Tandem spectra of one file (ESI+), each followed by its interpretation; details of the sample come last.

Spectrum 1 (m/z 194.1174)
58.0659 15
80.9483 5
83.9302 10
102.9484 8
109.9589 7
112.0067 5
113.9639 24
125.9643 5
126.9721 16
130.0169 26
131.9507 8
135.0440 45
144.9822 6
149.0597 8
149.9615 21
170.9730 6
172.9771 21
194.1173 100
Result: Ion formula C11H16NO2+; adduct and structure open. This scan alone may not settle the call. It comes off at 233 s.

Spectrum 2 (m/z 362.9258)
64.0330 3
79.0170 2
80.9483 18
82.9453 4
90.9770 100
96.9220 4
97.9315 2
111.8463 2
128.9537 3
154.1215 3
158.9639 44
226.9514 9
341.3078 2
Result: Reads as salt cluster ion (C5H5O10Na6+). Estimated probability 0.94. It comes off at 229 s.

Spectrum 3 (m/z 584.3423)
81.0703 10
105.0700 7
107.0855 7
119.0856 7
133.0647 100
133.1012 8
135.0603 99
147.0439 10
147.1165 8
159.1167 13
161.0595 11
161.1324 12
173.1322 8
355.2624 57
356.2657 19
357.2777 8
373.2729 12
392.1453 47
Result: Ion formula C30H50NO10+; adduct and structure open. This scan alone may not settle the call. It comes off at 232 s.

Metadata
Organism or sample type: Homo sapiens
MS platform: Q Exactive
Material: blood plasma
Title: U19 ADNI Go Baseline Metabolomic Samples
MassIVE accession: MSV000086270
